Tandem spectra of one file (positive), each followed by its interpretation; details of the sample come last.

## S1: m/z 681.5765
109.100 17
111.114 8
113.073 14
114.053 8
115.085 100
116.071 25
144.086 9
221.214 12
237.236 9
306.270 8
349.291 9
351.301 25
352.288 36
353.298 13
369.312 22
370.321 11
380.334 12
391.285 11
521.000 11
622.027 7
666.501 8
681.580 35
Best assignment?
Ion formula probably C40H77N2O6+. It comes off at 408 s.
Chance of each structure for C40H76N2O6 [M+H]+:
- CCCCCCCCCCCCCC(CC(=O)NC(CCCN)C(=O)O)OC(=O)C(O)CCCCCCCCC1CC1CCCCCC, p=29%
- CCCCCCCCCCCCCC(CC(=O)NC(CCCN)C(=O)O)OC(=O)CC(O)CCCCCCCC1CC1CCCCCC, p=17%
- something else, p=54%
Peak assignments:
- 109.100: C8H13+
- 115.085: C5H11N2O+
- 116.071: C5H10NO2+
- 349.291: C26H37+
- 351.301: C21H39N2O2+
- 353.298: C24H37N2+
- 369.312: C21H41N2O3+
- 681.580: precursor

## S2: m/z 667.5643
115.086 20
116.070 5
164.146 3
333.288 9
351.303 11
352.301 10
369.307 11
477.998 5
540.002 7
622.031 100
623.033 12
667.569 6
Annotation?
By mass alone: 116.070 C5H10NO2+, 115.086 C5H11N2O+. It comes off at 413 s.

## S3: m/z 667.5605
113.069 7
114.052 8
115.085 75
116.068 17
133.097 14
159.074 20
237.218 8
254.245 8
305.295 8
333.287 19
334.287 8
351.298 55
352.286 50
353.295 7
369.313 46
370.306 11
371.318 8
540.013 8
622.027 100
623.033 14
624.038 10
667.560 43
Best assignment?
Ion formula probably C39H75N2O6+. The call may need more than this one scan. It comes off at 431 s.

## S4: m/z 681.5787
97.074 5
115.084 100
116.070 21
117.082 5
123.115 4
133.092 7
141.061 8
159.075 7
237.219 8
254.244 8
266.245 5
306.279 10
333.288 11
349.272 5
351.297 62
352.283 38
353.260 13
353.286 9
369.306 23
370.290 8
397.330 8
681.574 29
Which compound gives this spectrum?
Ion formula probably C40H77N2O6+. A better scan would help confirm this. It comes off at 439 s.

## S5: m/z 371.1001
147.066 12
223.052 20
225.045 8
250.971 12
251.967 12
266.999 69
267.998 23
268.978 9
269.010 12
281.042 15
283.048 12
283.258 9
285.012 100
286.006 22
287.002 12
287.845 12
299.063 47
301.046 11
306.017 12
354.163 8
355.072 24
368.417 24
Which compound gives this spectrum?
Reads as siloxane background ion. A better scan would help confirm this. It comes off at 466 s.

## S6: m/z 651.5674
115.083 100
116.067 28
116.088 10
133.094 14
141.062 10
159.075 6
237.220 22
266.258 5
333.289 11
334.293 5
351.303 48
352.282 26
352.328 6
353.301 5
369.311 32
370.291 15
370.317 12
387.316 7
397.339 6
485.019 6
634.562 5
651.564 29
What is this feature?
Ion formula probably C39H75N2O5+. A better scan would help confirm this. It comes off at 470 s.

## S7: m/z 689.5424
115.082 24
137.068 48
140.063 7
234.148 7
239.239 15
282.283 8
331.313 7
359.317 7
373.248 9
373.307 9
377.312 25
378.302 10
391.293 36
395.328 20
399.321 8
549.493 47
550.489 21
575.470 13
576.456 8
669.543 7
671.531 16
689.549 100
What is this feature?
Losses from the precursor: H2O to 671.531. Ranked ion formulas (unconfirmed): C41H73N2O6+ (score 0.08, explains 82%). It comes off at 472 s.

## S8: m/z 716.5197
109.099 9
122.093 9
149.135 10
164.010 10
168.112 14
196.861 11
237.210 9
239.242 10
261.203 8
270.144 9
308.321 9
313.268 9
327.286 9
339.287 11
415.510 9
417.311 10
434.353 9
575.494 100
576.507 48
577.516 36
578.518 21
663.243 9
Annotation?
Ion C39H75NO8P+, likely [M+H]+ of C39H74NO8P; structure open. Likely class: Glycerophospholipids. It comes off at 472 s.
Peak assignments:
- 164.010: C4H7NO4P+
- 270.144: C10H25NO5P+
- 327.286: C20H39O3+
- 339.287: C21H39O3+
- 417.311: C23H46O4P+
- 576.507: C33H71NO4P+
- 577.516: C37H69O4+

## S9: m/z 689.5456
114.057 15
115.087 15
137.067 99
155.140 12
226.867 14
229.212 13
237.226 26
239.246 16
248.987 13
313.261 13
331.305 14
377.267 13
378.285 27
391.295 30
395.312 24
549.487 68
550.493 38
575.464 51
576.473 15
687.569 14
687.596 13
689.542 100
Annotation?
By mass alone: 115.087 C5H11N2O+. It comes off at 473 s.

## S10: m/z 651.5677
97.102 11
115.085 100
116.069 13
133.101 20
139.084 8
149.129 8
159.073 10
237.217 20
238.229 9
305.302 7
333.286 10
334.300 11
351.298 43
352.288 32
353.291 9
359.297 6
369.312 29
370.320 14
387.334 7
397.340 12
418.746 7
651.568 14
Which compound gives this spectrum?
Ion formula probably C39H75N2O5+. Likely class: Carboxylic acids and derivatives. It comes off at 475 s.
Chance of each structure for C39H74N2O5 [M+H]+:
- CCCCCCCCC=CCCCCCCCC(=O)OC(CCCCCCCC)CCCCCCC(=O)NC(CCCN)C(=O)O, p=18%
- CCCCCCC=CCCCCCCCC(=O)OC(CCCCCCCCC)CCCCCCCC(=O)NC(CCCN)C(=O)O, p=7%
- CCCCCCCCC=CCCCC(CCCCCCCC(=O)NC(CCCN)C(=O)O)OC(=O)CCCCCCCCCCC, p=3%
- something else, p=72%
Peak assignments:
- 97.102: C7H13+
- 115.085: C5H11N2O+
- 133.101: C10H13+
- 149.129: C6H17N2O2+
- 351.298: C21H39N2O2+
- 369.312: C21H41N2O3+
- 397.340: C23H45N2O3+

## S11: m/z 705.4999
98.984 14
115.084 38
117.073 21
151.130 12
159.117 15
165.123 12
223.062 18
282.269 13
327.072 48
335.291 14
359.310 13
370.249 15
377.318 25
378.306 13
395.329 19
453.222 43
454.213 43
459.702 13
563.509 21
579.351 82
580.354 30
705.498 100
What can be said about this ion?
By mass alone: 165.123 C6H17N2O3+, 159.117 C12H15+. It comes off at 495 s.

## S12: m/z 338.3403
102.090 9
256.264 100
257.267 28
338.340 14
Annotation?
[M+H]+ of C22H43NO; a weak lead is N-cyclohexylhexadecanamide, CCCCCCCCCCCCCCCC(=O)NC1CCCCC1 or something close to it. A better scan would help confirm this. It comes off at 498 s.
Chance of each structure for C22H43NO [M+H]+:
- N-cyclohexylhexadecanamide, CCCCCCCCCCCCCCCC(=O)NC1CCCCC1, p=67%
- something else, p=33%
Peak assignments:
- 256.264: C16H34NO+ (loss of C6H10)
- 338.340: precursor

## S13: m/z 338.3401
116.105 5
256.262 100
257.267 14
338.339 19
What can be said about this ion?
[M+H]+ of C22H43NO; a weak lead is N-cyclohexylhexadecanamide, CCCCCCCCCCCCCCCC(=O)NC1CCCCC1 or something close to it. A better scan would help confirm this. It comes off at 499 s.
Chance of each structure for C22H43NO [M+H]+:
- N-cyclohexylhexadecanamide, CCCCCCCCCCCCCCCC(=O)NC1CCCCC1, p=67%
- something else, p=33%
Peak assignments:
- 256.262: C16H34NO+ (loss of C6H10)
- 338.339: precursor

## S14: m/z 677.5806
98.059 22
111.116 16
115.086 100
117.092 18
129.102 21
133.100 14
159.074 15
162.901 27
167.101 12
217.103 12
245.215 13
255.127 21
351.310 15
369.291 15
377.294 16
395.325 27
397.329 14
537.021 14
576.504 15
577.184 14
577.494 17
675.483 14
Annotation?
By mass alone: 117.092 C6H13O2+, 115.086 C5H11N2O+, 111.116 C8H15+. It comes off at 501 s.

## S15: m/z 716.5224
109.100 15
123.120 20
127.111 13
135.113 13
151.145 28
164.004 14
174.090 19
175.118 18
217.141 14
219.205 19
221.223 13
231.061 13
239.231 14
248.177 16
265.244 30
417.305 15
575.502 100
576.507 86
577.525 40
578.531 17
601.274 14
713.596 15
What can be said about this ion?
The ion is C39H75NO8P+. It comes off at 503 s.

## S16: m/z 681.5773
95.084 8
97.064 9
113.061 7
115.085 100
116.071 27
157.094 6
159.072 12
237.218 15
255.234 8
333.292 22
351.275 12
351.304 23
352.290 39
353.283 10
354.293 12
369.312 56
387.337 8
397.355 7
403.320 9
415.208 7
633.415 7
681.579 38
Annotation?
Ion C40H77N2O6+, likely [M+H]+ of C40H76N2O6; structure open. It comes off at 504 s.

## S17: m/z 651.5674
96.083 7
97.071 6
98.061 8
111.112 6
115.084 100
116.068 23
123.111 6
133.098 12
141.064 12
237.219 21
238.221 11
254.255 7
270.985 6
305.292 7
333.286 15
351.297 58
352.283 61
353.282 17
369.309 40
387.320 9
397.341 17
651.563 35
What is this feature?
Ion C39H75N2O5+, likely [M+H]+ of C39H74N2O5; structure open. Likely class: Carboxylic acids and derivatives. It comes off at 506 s.
Chance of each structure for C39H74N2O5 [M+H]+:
- CCCCCCCCC=CCCCCCCCC(=O)OC(CCCCCCCCCCCCC)CC(=O)NC(CCCN)C(=O)O (in silico), p=9%
- CCCCCCCCC=CCCCCCCCC(=O)OC(CCCCCCCC)CCCCCCC(=O)NC(CCCN)C(=O)O, p=7%
- something else, p=84%
Peak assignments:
- 98.061: C5H8NO+
- 133.098: C5H13N2O2+
- 351.297: C21H39N2O2+
- 352.283: C21H38NO3+
- 369.309: C21H41N2O3+
- 387.320: C21H43N2O4+
- 397.341: C23H45N2O3+
- 651.563: precursor

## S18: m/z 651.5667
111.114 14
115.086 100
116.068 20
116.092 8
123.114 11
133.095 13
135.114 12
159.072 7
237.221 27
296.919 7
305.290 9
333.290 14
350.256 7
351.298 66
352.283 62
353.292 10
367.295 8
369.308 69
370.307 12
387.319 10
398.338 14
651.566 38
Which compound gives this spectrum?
Ion formula probably C39H75N2O5+. It comes off at 510 s.
Chance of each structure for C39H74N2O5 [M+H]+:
- CCCCCCCCC=CCCCCCCCC(=O)OC(CCCCCCCC)CCCCCCC(=O)NC(CCCN)C(=O)O, p=18%
- something else, p=82%
Peak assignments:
- 115.086: C5H11N2O+
- 237.221: C16H29O+
- 333.290: C21H37N2O+
- 351.298: C21H39N2O2+
- 352.283: C21H38NO3+
- 367.295: C21H39N2O3+
- 369.308: C21H41N2O3+
- 387.319: C21H43N2O4+
- 651.566: precursor

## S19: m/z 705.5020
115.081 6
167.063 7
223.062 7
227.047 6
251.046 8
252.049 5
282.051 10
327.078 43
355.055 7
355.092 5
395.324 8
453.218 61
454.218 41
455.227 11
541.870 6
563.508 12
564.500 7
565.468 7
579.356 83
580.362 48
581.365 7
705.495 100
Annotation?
Ion formula probably C45H70O4P+. It comes off at 520 s.
Peak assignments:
- 251.046: C12H12O4P+
- 453.218: C27H34O4P+
- 579.356: C36H52O4P+
- 705.495: precursor

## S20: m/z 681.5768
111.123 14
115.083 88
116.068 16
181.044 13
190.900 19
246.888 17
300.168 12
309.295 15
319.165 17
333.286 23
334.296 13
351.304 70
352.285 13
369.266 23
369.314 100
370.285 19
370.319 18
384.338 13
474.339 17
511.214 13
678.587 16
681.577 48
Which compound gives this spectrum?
Ion C40H77N2O6+, likely [M+H]+ of C40H76N2O6; structure open. It comes off at 541 s.
Chance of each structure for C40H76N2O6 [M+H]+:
- CCCCCCCCCCCCCC(CC(=O)NC(CCCN)C(=O)O)OC(=O)C(O)CCCCCCCCC1CC1CCCCCC, p=37%
- CCCCCCCCCCCCCC(CC(=O)NC(CCCN)C(=O)O)OC(=O)CC(O)CCCCCCCC1CC1CCCCCC, p=27%
- something else, p=36%
Peak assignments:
- 181.044: C4H9N2O6+
- 334.296: C18H40NO4+
- 351.304: C26H39+
- 352.285: C21H38NO3+
- 369.314: C26H41O+
- 681.577: precursor

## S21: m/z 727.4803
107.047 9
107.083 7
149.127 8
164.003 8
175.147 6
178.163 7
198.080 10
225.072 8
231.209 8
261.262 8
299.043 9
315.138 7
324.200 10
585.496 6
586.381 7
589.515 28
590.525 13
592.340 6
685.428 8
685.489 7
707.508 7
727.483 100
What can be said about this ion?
By mass alone: 149.127 C6H17N2O2+. It comes off at 547 s.

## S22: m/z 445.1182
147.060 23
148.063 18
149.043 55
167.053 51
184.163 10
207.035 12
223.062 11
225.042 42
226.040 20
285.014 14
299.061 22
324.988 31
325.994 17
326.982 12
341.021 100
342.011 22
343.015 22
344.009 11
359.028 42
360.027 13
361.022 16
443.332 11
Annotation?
Reads as siloxane background ion. It comes off at 549 s.

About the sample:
Acquired on: maXis
Method: reverse phase C18, ESI positive, maXis Q-TOF
Run type: blank
Data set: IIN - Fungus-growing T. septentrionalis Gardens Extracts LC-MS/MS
Keywords: Trachymyrmex septentrionalis, Fungus-growing ants
Repository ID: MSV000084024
